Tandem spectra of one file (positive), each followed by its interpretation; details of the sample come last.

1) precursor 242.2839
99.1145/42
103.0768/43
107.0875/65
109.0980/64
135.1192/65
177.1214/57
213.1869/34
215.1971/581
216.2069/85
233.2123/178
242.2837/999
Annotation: Tentative composition C16H36N+. Retention 472 s.

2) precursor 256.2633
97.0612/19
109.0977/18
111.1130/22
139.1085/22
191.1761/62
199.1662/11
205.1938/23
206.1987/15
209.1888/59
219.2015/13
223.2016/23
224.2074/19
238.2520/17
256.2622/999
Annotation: Tentative composition C16H34NO+. Retention 473 s.

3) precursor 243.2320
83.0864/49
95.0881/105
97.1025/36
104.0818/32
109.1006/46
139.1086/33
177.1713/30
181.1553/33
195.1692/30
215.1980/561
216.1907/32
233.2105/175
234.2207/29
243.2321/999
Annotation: The ion is C15H31O2+. This scan alone may not settle the call. Retention 473 s.

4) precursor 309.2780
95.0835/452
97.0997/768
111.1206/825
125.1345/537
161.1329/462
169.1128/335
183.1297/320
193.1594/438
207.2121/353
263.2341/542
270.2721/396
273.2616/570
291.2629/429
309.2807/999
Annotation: The ion is C20H37O2+. Some main peaks are unassigned, so the spectrum may be mixed. Retention 475 s.

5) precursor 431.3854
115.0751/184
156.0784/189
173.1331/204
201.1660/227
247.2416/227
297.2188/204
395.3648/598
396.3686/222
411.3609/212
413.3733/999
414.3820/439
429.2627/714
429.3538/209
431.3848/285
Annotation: Tentative composition C29H51O2+. Retention 475 s.

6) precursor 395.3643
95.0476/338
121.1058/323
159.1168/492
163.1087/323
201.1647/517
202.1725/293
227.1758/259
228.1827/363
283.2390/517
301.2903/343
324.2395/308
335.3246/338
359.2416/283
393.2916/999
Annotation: Low-mass fragments fit 159.1168 C12H15+. Retention 475 s.

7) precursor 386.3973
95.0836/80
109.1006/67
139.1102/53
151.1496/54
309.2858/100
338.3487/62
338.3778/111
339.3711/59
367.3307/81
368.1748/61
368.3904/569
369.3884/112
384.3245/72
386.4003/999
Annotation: Tentative composition C24H52NO2+. Retention 476 s.
Assigned peaks: 386.4003 = precursor; 368.3904 = C24H50NO+ (loss of H2O); 338.3778 = C23H48N+ (loss of CH4O2); 139.1102 = C9H15O+; 109.1006 = C8H13+

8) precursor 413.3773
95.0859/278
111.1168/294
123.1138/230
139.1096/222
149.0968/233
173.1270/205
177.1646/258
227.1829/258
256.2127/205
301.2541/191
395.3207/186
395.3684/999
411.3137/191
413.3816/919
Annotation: Neutral losses: H2O to 395.3684. Ranked ion formulas (unconfirmed): C29H49O+ (score 0.88, explains 45%). If C29H49O+: assigned ions: 395.3684 C29H47+, 301.2541 C21H33O+, 177.1646 C13H21+, 149.0968 C10H13O+, 111.1168 C8H15+, 95.0859 C7H11+. Retention 476 s.

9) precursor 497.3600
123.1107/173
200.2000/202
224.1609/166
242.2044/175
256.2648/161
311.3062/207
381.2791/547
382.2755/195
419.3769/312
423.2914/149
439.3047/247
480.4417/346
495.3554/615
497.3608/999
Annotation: The ion is C30H50NaO4+. This scan alone may not settle the call. Some main peaks are unassigned, so the spectrum may be mixed. Retention 476 s.

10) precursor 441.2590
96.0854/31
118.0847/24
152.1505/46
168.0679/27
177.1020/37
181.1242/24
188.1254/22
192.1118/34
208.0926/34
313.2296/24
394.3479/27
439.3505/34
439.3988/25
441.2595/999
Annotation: Tentative composition C27H37O5+. This scan alone may not settle the call. Retention 477 s.

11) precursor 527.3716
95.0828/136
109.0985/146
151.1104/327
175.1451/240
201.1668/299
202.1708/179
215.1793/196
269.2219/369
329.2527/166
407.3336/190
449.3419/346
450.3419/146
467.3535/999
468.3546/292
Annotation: Tentative composition C33H51O5+. Retention 477 s.

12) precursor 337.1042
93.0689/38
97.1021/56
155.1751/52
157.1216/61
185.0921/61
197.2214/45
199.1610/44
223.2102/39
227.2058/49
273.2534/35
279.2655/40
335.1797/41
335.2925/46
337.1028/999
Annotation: Tentative composition C18H18NaO5+. This scan alone may not settle the call. Retention 478 s.

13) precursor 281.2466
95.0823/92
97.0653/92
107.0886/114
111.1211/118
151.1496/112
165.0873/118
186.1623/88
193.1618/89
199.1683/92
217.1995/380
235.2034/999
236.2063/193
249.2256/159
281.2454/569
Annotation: Ion C18H33O2+, likely [M+H]+ of C18H32O2; structure open. Retention 480 s.

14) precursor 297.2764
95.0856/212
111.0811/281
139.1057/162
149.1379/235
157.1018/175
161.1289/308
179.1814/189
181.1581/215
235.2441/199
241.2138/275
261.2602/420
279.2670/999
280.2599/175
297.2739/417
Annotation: Tentative composition C19H37O2+. Retention 482 s.

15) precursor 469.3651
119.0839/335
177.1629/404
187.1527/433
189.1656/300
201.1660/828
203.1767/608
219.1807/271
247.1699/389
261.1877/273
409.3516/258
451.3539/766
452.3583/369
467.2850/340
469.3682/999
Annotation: Tentative composition C31H49O3+. Some main peaks are unassigned, so the spectrum may be mixed. Retention 483 s.

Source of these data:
Sample origin: Homo sapiens
Instrument: maXis
Preparation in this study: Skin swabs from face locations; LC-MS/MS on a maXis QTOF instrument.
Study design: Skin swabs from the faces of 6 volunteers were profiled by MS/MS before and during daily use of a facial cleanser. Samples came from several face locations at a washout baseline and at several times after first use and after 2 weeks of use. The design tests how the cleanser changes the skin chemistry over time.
Run details: time: day 1, 24 hours after first use; treatment: Colgate facial cleanser; material: facial skin swab
Study: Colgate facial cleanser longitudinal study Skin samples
